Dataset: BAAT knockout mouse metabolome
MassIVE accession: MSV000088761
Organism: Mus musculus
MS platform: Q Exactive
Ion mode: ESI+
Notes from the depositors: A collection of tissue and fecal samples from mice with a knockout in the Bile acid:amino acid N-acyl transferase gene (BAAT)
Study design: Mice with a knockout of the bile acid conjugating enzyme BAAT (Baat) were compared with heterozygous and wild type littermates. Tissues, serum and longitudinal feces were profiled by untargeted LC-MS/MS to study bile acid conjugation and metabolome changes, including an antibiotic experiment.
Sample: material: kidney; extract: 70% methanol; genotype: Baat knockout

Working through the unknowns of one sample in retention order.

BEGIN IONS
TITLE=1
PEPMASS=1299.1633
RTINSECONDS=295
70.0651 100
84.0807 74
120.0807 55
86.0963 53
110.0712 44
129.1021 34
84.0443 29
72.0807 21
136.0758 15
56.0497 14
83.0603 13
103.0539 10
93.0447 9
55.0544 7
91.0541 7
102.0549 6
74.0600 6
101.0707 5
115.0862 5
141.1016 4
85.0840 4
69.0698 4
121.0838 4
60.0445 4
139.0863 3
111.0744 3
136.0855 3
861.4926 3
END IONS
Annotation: Fragments with one fitting formula: 136.0758 C8H10NO+, 129.1021 C6H13N2O+, 120.0807 C8H10N+, 115.0862 C5H11N2O+, 110.0712 C5H8N3+, 103.0539 C8H7+, 102.0549 C4H8NO2+, 101.0707 C4H9N2O+, 93.0447 C5H5N2+, 91.0541 C7H7+, 86.0963 C5H12N+, 84.0807 C5H10N+, 84.0443 C4H6NO+, 83.0603 C4H7N2+, 74.0600 C3H8NO+, 72.0807 C4H10N+, 70.0651 C4H8N+, 56.0497 C3H6N+, 55.0544 C4H7+. Commonly read as 120.0807 (phenylalanine immonium), 110.0712 (histidine immonium), 86.0963 (leucine or isoleucine immonium), though other structures fit. Formula: undetermined. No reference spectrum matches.

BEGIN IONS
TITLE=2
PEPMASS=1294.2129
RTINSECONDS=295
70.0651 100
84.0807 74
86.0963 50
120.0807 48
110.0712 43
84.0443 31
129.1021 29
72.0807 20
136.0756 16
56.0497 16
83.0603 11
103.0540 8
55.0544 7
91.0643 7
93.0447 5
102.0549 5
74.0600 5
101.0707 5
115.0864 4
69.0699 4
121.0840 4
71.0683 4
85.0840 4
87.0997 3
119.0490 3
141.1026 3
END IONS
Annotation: Fragments with one fitting formula: 136.0756 C8H10NO+, 129.1021 C6H13N2O+, 120.0807 C8H10N+, 110.0712 C5H8N3+, 103.0540 C8H7+, 102.0549 C4H8NO2+, 93.0447 C5H5N2+, 86.0963 C5H12N+, 84.0807 C5H10N+, 84.0443 C4H6NO+, 83.0603 C4H7N2+, 74.0600 C3H8NO+, 72.0807 C4H10N+, 70.0651 C4H8N+, 56.0497 C3H6N+, 55.0544 C4H7+. Commonly read as 136.0756 (tyrosine immonium), 120.0807 (phenylalanine immonium), 110.0712 (histidine immonium), though other structures fit. Formula: undetermined. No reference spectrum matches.

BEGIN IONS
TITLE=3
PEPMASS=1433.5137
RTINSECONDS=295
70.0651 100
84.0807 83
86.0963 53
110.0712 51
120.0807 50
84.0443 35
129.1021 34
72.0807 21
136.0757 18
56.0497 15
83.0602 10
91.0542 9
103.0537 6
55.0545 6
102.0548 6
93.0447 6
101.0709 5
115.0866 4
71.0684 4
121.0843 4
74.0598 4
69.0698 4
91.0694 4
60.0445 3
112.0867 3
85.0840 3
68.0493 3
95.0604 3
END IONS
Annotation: Fragments with one fitting formula: 136.0757 C8H10NO+, 129.1021 C6H13N2O+, 120.0807 C8H10N+, 110.0712 C5H8N3+, 103.0537 C8H7+, 102.0548 C4H8NO2+, 101.0709 C4H9N2O+, 93.0447 C5H5N2+, 91.0542 C7H7+, 86.0963 C5H12N+, 84.0807 C5H10N+, 84.0443 C4H6NO+, 83.0602 C4H7N2+, 72.0807 C4H10N+, 70.0651 C4H8N+, 56.0497 C3H6N+, 55.0545 C4H7+. Commonly read as 136.0757 (tyrosine immonium), 120.0807 (phenylalanine immonium), 110.0712 (histidine immonium), though other structures fit. Formula: undetermined. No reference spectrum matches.

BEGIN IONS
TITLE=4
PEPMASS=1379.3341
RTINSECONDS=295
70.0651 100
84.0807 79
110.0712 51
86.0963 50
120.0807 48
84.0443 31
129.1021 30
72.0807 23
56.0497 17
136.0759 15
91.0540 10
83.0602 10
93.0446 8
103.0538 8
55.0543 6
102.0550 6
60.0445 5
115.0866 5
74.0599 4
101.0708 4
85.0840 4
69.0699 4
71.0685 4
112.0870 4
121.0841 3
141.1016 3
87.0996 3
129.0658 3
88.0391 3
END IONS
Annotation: Fragments with one fitting formula: 136.0759 C8H10NO+, 129.1021 C6H13N2O+, 120.0807 C8H10N+, 110.0712 C5H8N3+, 103.0538 C8H7+, 102.0550 C4H8NO2+, 93.0446 C5H5N2+, 91.0540 C7H7+, 86.0963 C5H12N+, 84.0807 C5H10N+, 84.0443 C4H6NO+, 83.0602 C4H7N2+, 72.0807 C4H10N+, 70.0651 C4H8N+, 56.0497 C3H6N+, 55.0543 C4H7+. Commonly read as 136.0759 (tyrosine immonium), 120.0807 (phenylalanine immonium), 110.0712 (histidine immonium), though other structures fit. Formula: undetermined. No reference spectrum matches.

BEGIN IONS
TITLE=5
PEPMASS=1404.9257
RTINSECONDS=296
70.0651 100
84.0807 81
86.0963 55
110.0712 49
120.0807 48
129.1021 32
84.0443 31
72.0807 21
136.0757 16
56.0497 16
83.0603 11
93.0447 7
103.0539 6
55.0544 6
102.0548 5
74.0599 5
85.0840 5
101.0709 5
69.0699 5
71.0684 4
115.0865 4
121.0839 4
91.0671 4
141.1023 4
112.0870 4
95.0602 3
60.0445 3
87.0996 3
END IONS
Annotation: Fragments with one fitting formula: 136.0757 C8H10NO+, 129.1021 C6H13N2O+, 120.0807 C8H10N+, 110.0712 C5H8N3+, 103.0539 C8H7+, 102.0548 C4H8NO2+, 93.0447 C5H5N2+, 86.0963 C5H12N+, 84.0807 C5H10N+, 84.0443 C4H6NO+, 83.0603 C4H7N2+, 74.0599 C3H8NO+, 72.0807 C4H10N+, 70.0651 C4H8N+, 56.0497 C3H6N+, 55.0544 C4H7+. Commonly read as 136.0757 (tyrosine immonium), 120.0807 (phenylalanine immonium), 110.0712 (histidine immonium), though other structures fit. Formula: undetermined. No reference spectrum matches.

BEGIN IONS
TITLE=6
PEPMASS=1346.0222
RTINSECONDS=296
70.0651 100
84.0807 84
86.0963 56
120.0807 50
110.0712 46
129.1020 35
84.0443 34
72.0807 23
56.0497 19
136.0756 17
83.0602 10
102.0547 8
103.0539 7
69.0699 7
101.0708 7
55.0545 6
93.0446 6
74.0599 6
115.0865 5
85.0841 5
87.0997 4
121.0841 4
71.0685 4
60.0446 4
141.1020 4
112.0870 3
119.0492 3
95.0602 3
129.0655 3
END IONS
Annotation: Fragments with one fitting formula: 136.0756 C8H10NO+, 129.1020 C6H13N2O+, 120.0807 C8H10N+, 115.0865 C5H11N2O+, 110.0712 C5H8N3+, 103.0539 C8H7+, 102.0547 C4H8NO2+, 101.0708 C4H9N2O+, 93.0446 C5H5N2+, 86.0963 C5H12N+, 84.0807 C5H10N+, 84.0443 C4H6NO+, 83.0602 C4H7N2+, 74.0599 C3H8NO+, 72.0807 C4H10N+, 70.0651 C4H8N+, 69.0699 C5H9+, 56.0497 C3H6N+, 55.0545 C4H7+. Commonly read as 136.0756 (tyrosine immonium), 120.0807 (phenylalanine immonium), 110.0712 (histidine immonium), though other structures fit. Formula: undetermined. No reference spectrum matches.

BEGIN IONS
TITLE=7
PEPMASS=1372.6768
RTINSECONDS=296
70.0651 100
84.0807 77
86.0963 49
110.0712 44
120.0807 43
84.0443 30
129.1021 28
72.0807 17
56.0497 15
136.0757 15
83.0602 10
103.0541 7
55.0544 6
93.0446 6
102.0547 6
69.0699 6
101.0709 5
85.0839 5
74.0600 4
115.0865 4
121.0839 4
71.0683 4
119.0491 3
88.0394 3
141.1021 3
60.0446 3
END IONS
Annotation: Fragments with one fitting formula: 136.0757 C8H10NO+, 129.1021 C6H13N2O+, 120.0807 C8H10N+, 110.0712 C5H8N3+, 103.0541 C8H7+, 102.0547 C4H8NO2+, 101.0709 C4H9N2O+, 93.0446 C5H5N2+, 86.0963 C5H12N+, 84.0807 C5H10N+, 84.0443 C4H6NO+, 83.0602 C4H7N2+, 72.0807 C4H10N+, 70.0651 C4H8N+, 69.0699 C5H9+, 56.0497 C3H6N+, 55.0544 C4H7+. Commonly read as 120.0807 (phenylalanine immonium), 110.0712 (histidine immonium), 86.0963 (leucine or isoleucine immonium), though other structures fit. Formula: undetermined. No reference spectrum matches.

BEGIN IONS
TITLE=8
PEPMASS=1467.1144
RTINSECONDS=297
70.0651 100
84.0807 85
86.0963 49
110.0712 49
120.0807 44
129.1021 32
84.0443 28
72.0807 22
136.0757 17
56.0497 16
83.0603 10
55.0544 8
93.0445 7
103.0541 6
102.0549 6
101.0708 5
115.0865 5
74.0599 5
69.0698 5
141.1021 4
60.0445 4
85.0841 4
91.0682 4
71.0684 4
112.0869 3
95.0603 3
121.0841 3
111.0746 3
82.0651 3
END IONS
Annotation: Fragments with one fitting formula: 136.0757 C8H10NO+, 129.1021 C6H13N2O+, 120.0807 C8H10N+, 110.0712 C5H8N3+, 103.0541 C8H7+, 102.0549 C4H8NO2+, 101.0708 C4H9N2O+, 93.0445 C5H5N2+, 86.0963 C5H12N+, 84.0807 C5H10N+, 84.0443 C4H6NO+, 83.0603 C4H7N2+, 72.0807 C4H10N+, 70.0651 C4H8N+, 56.0497 C3H6N+, 55.0544 C4H7+. Commonly read as 136.0757 (tyrosine immonium), 120.0807 (phenylalanine immonium), 110.0712 (histidine immonium), though other structures fit. Formula: undetermined. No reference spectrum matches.

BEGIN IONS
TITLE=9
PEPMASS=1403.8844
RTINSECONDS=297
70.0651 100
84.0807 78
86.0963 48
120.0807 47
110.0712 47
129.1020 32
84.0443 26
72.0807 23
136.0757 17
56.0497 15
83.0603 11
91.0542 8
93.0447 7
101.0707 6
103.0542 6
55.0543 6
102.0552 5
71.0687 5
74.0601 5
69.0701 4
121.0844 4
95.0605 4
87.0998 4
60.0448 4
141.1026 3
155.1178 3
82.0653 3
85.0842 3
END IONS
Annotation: Fragments with one fitting formula: 136.0757 C8H10NO+, 129.1020 C6H13N2O+, 120.0807 C8H10N+, 110.0712 C5H8N3+, 103.0542 C8H7+, 102.0552 C4H8NO2+, 101.0707 C4H9N2O+, 93.0447 C5H5N2+, 91.0542 C7H7+, 86.0963 C5H12N+, 84.0807 C5H10N+, 84.0443 C4H6NO+, 83.0603 C4H7N2+, 72.0807 C4H10N+, 70.0651 C4H8N+, 56.0497 C3H6N+, 55.0543 C4H7+. Commonly read as 136.0757 (tyrosine immonium), 120.0807 (phenylalanine immonium), 110.0712 (histidine immonium), though other structures fit. Formula: undetermined. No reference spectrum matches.

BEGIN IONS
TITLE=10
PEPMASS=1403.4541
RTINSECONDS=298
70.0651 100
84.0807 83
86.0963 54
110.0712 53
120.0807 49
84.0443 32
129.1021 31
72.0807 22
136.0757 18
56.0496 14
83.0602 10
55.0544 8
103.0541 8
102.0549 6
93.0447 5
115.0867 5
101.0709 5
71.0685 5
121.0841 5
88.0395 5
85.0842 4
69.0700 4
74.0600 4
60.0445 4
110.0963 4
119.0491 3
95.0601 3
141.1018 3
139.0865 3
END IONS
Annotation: Fragments with one fitting formula: 136.0757 C8H10NO+, 129.1021 C6H13N2O+, 120.0807 C8H10N+, 110.0712 C5H8N3+, 103.0541 C8H7+, 102.0549 C4H8NO2+, 93.0447 C5H5N2+, 86.0963 C5H12N+, 84.0807 C5H10N+, 84.0443 C4H6NO+, 83.0602 C4H7N2+, 72.0807 C4H10N+, 70.0651 C4H8N+, 56.0496 C3H6N+, 55.0544 C4H7+. Commonly read as 136.0757 (tyrosine immonium), 120.0807 (phenylalanine immonium), 110.0712 (histidine immonium), though other structures fit. Formula: undetermined. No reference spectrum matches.

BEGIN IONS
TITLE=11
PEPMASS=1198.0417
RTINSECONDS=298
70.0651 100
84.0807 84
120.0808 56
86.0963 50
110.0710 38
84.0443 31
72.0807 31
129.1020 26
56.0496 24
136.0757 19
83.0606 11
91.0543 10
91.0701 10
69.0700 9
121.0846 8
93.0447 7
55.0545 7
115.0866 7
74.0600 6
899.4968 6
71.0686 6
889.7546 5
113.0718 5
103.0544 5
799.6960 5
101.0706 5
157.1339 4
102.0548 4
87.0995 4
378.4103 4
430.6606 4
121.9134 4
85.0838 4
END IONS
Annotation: Fragments with one fitting formula: 136.0757 C8H10NO+, 129.1020 C6H13N2O+, 120.0808 C8H10N+, 115.0866 C5H11N2O+, 110.0710 C5H8N3+, 103.0544 C8H7+, 93.0447 C5H5N2+, 91.0543 C7H7+, 86.0963 C5H12N+, 84.0807 C5H10N+, 84.0443 C4H6NO+, 83.0606 C4H7N2+, 74.0600 C3H8NO+, 72.0807 C4H10N+, 70.0651 C4H8N+, 69.0700 C5H9+, 56.0496 C3H6N+, 55.0545 C4H7+. Commonly read as 136.0757 (tyrosine immonium), 120.0808 (phenylalanine immonium), 110.0710 (histidine immonium), though other structures fit. Formula: undetermined. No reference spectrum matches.

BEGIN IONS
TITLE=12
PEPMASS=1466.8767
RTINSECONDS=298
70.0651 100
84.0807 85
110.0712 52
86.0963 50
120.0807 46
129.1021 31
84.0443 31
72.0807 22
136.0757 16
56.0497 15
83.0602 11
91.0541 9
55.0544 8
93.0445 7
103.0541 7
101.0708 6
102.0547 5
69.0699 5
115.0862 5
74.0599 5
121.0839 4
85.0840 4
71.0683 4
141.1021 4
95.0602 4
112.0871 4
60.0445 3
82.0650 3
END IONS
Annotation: Fragments with one fitting formula: 136.0757 C8H10NO+, 129.1021 C6H13N2O+, 120.0807 C8H10N+, 110.0712 C5H8N3+, 103.0541 C8H7+, 102.0547 C4H8NO2+, 101.0708 C4H9N2O+, 93.0445 C5H5N2+, 91.0541 C7H7+, 86.0963 C5H12N+, 84.0807 C5H10N+, 84.0443 C4H6NO+, 83.0602 C4H7N2+, 72.0807 C4H10N+, 70.0651 C4H8N+, 56.0497 C3H6N+, 55.0544 C4H7+. Commonly read as 136.0757 (tyrosine immonium), 120.0807 (phenylalanine immonium), 110.0712 (histidine immonium), though other structures fit. Formula: undetermined. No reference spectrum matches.

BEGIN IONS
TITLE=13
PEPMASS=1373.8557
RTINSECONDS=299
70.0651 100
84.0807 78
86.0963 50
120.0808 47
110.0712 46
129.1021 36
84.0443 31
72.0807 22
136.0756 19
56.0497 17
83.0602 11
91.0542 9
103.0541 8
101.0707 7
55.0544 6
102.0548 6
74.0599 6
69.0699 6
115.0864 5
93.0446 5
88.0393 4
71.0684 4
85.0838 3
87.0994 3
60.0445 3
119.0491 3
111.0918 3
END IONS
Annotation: Fragments with one fitting formula: 136.0756 C8H10NO+, 129.1021 C6H13N2O+, 120.0808 C8H10N+, 110.0712 C5H8N3+, 103.0541 C8H7+, 102.0548 C4H8NO2+, 101.0707 C4H9N2O+, 91.0542 C7H7+, 86.0963 C5H12N+, 84.0807 C5H10N+, 84.0443 C4H6NO+, 83.0602 C4H7N2+, 74.0599 C3H8NO+, 72.0807 C4H10N+, 70.0651 C4H8N+, 69.0699 C5H9+, 56.0497 C3H6N+, 55.0544 C4H7+. Commonly read as 136.0756 (tyrosine immonium), 120.0808 (phenylalanine immonium), 110.0712 (histidine immonium), though other structures fit. Formula: undetermined. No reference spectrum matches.

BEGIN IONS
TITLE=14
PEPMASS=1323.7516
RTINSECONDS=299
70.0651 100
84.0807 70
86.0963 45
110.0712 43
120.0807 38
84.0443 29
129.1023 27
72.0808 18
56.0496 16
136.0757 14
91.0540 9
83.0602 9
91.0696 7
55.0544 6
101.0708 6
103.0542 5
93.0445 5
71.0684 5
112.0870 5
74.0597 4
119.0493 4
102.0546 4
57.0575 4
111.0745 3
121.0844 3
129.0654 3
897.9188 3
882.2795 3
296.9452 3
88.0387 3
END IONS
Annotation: Fragments with one fitting formula: 136.0757 C8H10NO+, 129.1023 C6H13N2O+, 120.0807 C8H10N+, 110.0712 C5H8N3+, 103.0542 C8H7+, 101.0708 C4H9N2O+, 93.0445 C5H5N2+, 91.0540 C7H7+, 86.0963 C5H12N+, 84.0807 C5H10N+, 84.0443 C4H6NO+, 83.0602 C4H7N2+, 72.0808 C4H10N+, 70.0651 C4H8N+, 56.0496 C3H6N+, 55.0544 C4H7+. Commonly read as 120.0807 (phenylalanine immonium), 110.0712 (histidine immonium), 86.0963 (leucine or isoleucine immonium), though other structures fit. Formula: undetermined. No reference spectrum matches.

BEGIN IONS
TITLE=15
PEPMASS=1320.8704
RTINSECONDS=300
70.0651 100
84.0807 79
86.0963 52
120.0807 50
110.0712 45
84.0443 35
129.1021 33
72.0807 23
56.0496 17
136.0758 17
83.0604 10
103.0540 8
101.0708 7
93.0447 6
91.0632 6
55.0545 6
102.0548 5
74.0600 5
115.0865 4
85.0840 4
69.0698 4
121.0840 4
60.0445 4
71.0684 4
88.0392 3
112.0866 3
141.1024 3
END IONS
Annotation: Fragments with one fitting formula: 136.0758 C8H10NO+, 129.1021 C6H13N2O+, 120.0807 C8H10N+, 110.0712 C5H8N3+, 103.0540 C8H7+, 101.0708 C4H9N2O+, 93.0447 C5H5N2+, 86.0963 C5H12N+, 84.0807 C5H10N+, 84.0443 C4H6NO+, 83.0604 C4H7N2+, 72.0807 C4H10N+, 70.0651 C4H8N+, 56.0496 C3H6N+, 55.0545 C4H7+. Commonly read as 136.0758 (tyrosine immonium), 120.0807 (phenylalanine immonium), 110.0712 (histidine immonium), though other structures fit. Formula: undetermined. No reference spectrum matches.

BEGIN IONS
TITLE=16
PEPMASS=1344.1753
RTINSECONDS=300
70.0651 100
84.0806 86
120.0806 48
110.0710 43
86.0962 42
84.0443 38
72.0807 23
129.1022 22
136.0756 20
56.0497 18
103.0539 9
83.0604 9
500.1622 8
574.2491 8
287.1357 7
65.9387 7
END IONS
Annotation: Fragments with one fitting formula: 136.0756 C8H10NO+, 129.1022 C6H13N2O+, 120.0806 C8H10N+, 110.0710 C5H8N3+, 103.0539 C8H7+, 86.0962 C5H12N+, 84.0806 C5H10N+, 84.0443 C4H6NO+, 83.0604 C4H7N2+, 72.0807 C4H10N+, 70.0651 C4H8N+, 56.0497 C3H6N+. Commonly read as 136.0756 (tyrosine immonium), 120.0806 (phenylalanine immonium), 110.0710 (histidine immonium), though other structures fit. Formula: undetermined. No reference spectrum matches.
